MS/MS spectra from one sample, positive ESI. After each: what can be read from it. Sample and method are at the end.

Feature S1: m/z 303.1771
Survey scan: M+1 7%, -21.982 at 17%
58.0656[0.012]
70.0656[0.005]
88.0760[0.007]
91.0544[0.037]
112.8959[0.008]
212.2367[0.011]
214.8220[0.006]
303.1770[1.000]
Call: By mass alone: 91.0544 C7H7+, 88.0760 C4H10NO+, 70.0656 C4H8N+, 58.0656 C3H8N+. Commonly read as 91.0544 (benzyl or tropylium), though other structures fit. Retention 6.6 min. CE 40.

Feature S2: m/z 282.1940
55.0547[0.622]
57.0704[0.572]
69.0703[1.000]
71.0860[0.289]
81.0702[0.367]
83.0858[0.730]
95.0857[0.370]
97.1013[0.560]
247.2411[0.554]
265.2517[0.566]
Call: By mass alone: 97.1013 C7H13+, 95.0857 C7H11+, 83.0858 C6H11+, 81.0702 C6H9+, 71.0860 C5H11+, 69.0703 C5H9+, 57.0704 C4H9+, 55.0547 C4H7+. The spectrum may be mixed. Retention 6.6 min. CE 40.

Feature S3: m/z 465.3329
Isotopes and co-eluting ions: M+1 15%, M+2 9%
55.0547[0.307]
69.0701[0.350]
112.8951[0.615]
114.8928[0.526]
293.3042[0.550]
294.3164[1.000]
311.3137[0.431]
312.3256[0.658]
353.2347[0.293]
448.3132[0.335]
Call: Composition C26H50KO4+; not identified further. Another ion of the same compound would help confirm this. Retention 6.6 min. CE 40.

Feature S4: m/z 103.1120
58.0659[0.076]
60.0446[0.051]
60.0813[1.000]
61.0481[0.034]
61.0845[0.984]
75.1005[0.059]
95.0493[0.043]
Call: By mass alone: 60.0813 C3H10N+. The spectrum may be mixed. Retention 6.6 min. CE 40.

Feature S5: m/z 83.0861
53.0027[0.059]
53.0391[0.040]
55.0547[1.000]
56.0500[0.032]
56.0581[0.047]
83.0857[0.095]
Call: Neutral losses: C2H4 to 55.0547. By mass alone: 55.0547 C4H7+. The spectrum may be mixed. Retention 6.6 min. CE 40.

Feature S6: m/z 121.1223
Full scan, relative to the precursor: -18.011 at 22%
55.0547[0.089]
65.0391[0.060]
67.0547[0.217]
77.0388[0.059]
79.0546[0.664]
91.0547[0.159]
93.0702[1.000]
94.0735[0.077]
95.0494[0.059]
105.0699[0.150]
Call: Not annotated. Retention 6.6 min. CE 40.

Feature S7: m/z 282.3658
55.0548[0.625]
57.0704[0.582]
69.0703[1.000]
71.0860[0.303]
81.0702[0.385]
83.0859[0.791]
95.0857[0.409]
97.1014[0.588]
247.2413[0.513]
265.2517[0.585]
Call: By mass alone: 81.0702 C6H9+, 71.0860 C5H11+, 69.0703 C5H9+, 57.0704 C4H9+, 55.0548 C4H7+. The spectrum may be mixed. Retention 6.6 min. CE 40.

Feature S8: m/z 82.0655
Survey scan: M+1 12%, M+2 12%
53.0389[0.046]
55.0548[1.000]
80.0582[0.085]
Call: Best ion formula, uncertain: C5H8N+. Retention 6.6 min. CE 40.
Peak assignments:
- 55.0548 = C4H7+ loss of HCN
- 53.0389 = C4H5+ loss of CH3N

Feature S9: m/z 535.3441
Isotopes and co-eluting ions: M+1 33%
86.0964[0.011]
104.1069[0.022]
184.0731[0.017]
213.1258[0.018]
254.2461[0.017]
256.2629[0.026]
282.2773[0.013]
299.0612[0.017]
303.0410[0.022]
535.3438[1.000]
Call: Reads as siloxane background ion. A better scan would help confirm this. Retention 6.6 min. CE 40.

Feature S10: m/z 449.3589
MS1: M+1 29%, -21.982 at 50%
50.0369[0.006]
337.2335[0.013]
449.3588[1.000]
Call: C26H50NaO4+; most likely C26H50O4 as [M+Na]+. No structure assigned. Retention 6.6 min. CE 40.

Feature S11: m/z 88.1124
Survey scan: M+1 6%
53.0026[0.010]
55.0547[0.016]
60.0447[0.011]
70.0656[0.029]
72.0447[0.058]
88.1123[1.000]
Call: Unassigned. Retention 6.6 min. CE 40.

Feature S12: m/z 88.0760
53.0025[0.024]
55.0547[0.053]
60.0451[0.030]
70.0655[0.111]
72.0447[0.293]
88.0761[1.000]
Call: C4H10NO+; most likely C4H9NO as [M+H]+. No structure assigned. The spectrum may be mixed. Retention 6.6 min. CE 40.
Structure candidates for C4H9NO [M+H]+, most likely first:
- Butyramide, CCCC(N)=O, p=18%
- Dimethylacetamide, CC(=O)N(C)C, p=15%
- Isobutyramide, CC(C)C(N)=O, p=6%
- 3-aminobut-3-en-1-ol, C=C(N)CCO, p=6%
- other, p=55%
Peak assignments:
- 88.0761 = precursor
- 72.0447 = C3H6NO+ loss of CH4
- 70.0655 = C4H8N+ loss of H2O
- 60.0451 = C2H6NO+ loss of C2H4

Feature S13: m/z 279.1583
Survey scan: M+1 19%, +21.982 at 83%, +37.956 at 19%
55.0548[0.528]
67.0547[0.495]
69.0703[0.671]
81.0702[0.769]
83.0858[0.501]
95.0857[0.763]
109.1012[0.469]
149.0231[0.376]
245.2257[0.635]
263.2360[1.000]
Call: C16H23O4+; most likely C16H22O4 as [M+H]+. No structure assigned. Class: Benzene and substituted derivatives. Retention 6.6 min. CE 40.
Structure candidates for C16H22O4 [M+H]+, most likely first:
- Dibutyl phthalate, CCCCOC(=O)c1ccccc1C(=O)OCCCC, p=30%
- Diisobutyl phthalate, CC(C)COC(=O)c1ccccc1C(=O)OCC(C)C, p=11%
- other, p=59%
Peak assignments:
- 149.0231 = C8H5O3+ loss of C8H18O
- 109.1012 = C8H13+ loss of C8H10O4
- 95.0857 = C7H11+ loss of C9H12O4
- 83.0858 = C6H11+ loss of C10H12O4
- 81.0702 = C6H9+ loss of C10H14O4
- 69.0703 = C5H9+
- 67.0547 = C5H7+
- 55.0548 = C4H7+

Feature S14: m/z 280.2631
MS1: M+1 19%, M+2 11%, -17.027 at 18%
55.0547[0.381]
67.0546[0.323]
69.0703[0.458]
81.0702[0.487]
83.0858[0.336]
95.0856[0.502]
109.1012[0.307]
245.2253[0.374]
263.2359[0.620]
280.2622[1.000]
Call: Composition C18H34NO+; not identified further. Class: Fatty Acyls. May be an in-source fragment. Retention 6.6 min. CE 40.
Peak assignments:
- 280.2622 = precursor
- 109.1012 = C8H13+ loss of C10H21NO
- 95.0856 = C7H11+ loss of C11H23NO
- 83.0858 = C6H11+ loss of C12H23NO
- 81.0702 = C6H9+ loss of C12H25NO
- 69.0703 = C5H9+
- 67.0546 = C5H7+
- 55.0547 = C4H7+

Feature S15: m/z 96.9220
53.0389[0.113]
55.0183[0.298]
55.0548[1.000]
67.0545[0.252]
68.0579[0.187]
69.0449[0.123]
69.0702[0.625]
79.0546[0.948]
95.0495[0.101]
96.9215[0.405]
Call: Unassigned. Retention 6.6 min. CE 40.

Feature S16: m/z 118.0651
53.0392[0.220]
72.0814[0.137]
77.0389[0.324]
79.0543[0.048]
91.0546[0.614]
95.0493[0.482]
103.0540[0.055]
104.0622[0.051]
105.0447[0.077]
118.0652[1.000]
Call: Best ion formula, uncertain: C8H8N+. May be an in-source fragment. Retention 6.6 min. CE 40.
Peak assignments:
- 118.0652 = precursor
- 91.0546 = C7H7+ loss of HCN
- 79.0543 = C6H7+ loss of C2HN
- 77.0389 = C6H5+ loss of C2H3N
- 53.0392 = C4H5+ loss of C4H3N

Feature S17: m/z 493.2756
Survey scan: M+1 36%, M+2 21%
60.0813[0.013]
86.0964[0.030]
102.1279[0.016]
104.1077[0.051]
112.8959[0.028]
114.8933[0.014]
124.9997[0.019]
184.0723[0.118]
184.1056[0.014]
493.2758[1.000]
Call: By mass alone: 102.1279 C6H16N+, 86.0964 C5H12N+, 60.0813 C3H10N+. Retention 6.6 min. CE 40.

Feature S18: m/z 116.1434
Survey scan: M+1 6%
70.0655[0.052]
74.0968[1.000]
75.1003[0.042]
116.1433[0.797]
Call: C7H18N+; most likely C7H17N as [M+H]+. No structure assigned. Class: Organonitrogen compounds. Retention 6.6 min. CE 40.
Structure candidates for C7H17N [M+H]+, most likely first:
- Butylisopropylamine, CCCCNC(C)C, p=17%
- methanidyl(dipropyl)azanium, [CH2-][NH+](CCC)CCC, p=3%
- other, p=80%
Peak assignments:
- 116.1433 = precursor
- 74.0968 = C4H12N+ loss of C3H6

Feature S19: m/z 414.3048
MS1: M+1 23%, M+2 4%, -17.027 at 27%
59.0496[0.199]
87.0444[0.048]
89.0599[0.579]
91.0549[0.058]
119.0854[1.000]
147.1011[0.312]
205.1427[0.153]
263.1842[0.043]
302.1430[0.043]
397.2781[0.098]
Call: C19H44NO8+; most likely C19H40O8 as [M+NH4]+. No structure assigned. Retention 6.6 min. CE 40.
Peak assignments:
- 205.1427 = C10H21O4+
- 147.1011 = C7H15O3+
- 119.0854 = C9H11+
- 91.0549 = C7H7+
- 89.0599 = C4H9O2+
- 87.0444 = C4H7O2+
- 59.0496 = C3H7O+

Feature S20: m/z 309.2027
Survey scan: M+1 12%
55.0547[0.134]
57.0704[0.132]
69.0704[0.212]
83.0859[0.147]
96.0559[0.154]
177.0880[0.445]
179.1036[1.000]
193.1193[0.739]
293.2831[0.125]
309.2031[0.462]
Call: Best ion formula, uncertain: C16H30NaO4+. This spectrum alone may not be enough to confirm it. Retention 6.6 min. CE 40.
Peak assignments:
- 309.2031 = precursor
- 193.1193 = C10H18NaO2+ loss of C6H12O2
- 179.1036 = C9H16NaO2+ loss of C7H14O2
- 177.0880 = C9H14NaO2+ loss of C7H16O2
- 83.0859 = C6H11+
- 69.0704 = C5H9+
- 57.0704 = C4H9+
- 55.0547 = C4H7+

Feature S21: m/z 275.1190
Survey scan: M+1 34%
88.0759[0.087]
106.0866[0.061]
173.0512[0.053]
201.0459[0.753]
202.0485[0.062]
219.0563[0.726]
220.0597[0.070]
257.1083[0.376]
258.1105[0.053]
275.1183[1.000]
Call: Neutral losses: H2O to 257.1083, C4H8 to 219.0563. By mass alone: 106.0866 C4H12NO2+, 88.0759 C4H10NO+. Ranked ion formulas (unconfirmed): C15H16FN2O2+ 0.13. Retention 6.6 min. CE 40.

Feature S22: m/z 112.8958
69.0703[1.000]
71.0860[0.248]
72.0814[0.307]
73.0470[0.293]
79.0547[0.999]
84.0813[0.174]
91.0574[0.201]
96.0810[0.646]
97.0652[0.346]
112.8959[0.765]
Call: Unknown. Retention 6.7 min. CE 40.

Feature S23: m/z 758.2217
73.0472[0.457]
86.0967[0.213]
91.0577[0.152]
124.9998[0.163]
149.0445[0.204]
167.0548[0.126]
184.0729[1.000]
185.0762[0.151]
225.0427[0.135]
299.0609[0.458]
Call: By mass alone: 149.0445 C5H9O5+, 86.0967 C5H12N+. Retention 6.7 min. CE 40.

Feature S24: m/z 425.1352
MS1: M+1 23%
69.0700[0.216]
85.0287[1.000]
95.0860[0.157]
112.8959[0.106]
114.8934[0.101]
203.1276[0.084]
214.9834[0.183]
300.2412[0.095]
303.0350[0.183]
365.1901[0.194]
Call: C22H26KO6+; most likely C22H26O6 as [M+K]+. No structure assigned. Another ion of the same compound would help confirm this. Retention 6.7 min. CE 40.
Peak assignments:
- 203.1276 = C10H19O4+
- 95.0860 = C7H11+
- 85.0287 = C4H5O2+
- 69.0700 = C5H9+

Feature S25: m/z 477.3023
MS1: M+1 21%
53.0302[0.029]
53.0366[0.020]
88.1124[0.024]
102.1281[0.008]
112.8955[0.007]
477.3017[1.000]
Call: Composition C22H46NaO9+; not identified further. Another ion of the same compound would help confirm this. Retention 6.7 min. CE 40.

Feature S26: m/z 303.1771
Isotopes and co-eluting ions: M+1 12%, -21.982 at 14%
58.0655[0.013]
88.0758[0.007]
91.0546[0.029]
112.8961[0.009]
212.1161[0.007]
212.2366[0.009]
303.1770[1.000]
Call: By mass alone: 91.0546 C7H7+, 88.0758 C4H10NO+, 58.0655 C3H8N+. Commonly read as 91.0546 (benzyl or tropylium), though other structures fit. Retention 6.7 min. CE 40.

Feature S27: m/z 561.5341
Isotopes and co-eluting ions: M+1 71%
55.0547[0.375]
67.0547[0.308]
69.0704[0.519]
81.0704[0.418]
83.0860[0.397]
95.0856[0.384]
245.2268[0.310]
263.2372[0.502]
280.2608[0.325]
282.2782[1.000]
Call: By mass alone: 95.0856 C7H11+, 83.0860 C6H11+, 81.0704 C6H9+, 69.0704 C5H9+, 67.0547 C5H7+, 55.0547 C4H7+. Retention 6.7 min. CE 40.

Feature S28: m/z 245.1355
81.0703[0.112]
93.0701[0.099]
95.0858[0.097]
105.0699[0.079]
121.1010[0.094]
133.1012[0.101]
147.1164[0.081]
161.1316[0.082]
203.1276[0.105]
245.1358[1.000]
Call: By mass alone: 147.1164 C11H15+, 133.1012 C10H13+, 121.1010 C9H13+, 105.0699 C8H9+, 95.0858 C7H11+, 93.0701 C7H9+, 81.0703 C6H9+. The spectrum may be mixed. Retention 6.7 min. CE 40.

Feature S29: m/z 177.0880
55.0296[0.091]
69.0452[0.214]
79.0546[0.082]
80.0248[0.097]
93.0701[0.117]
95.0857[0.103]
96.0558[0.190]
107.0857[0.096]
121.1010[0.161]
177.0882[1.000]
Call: C7H9N6+; most likely C7H8N6 as [M+H]+. No structure assigned. Retention 6.7 min. CE 40.
Peak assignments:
- 177.0882 = precursor
- 96.0558 = C4H6N3+ loss of C3H3N3
- 80.0248 = C3H2N3+ loss of C4H7N3
- 69.0452 = C3H5N2+ loss of C4H4N4
- 55.0296 = C2H3N2+ loss of C5H6N4

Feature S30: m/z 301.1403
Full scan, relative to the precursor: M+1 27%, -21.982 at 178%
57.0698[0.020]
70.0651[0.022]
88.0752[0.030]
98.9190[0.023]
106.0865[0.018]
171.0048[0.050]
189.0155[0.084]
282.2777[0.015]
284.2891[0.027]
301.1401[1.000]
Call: By mass alone: 106.0865 C4H12NO2+, 88.0752 C4H10NO+, 70.0651 C4H8N+, 57.0698 C4H9+. Commonly read as 70.0651 (proline immonium), though other structures fit. Retention 6.7 min. CE 40.

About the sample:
Species: Homo sapiens
Instrument: Thermo Orbitrap Exploris 120
Preparation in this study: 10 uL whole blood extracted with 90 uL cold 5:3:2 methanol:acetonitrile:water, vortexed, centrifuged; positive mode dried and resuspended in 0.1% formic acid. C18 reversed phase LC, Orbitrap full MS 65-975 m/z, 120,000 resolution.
Material: whole blood
Method: positive ion mode, C18
Sample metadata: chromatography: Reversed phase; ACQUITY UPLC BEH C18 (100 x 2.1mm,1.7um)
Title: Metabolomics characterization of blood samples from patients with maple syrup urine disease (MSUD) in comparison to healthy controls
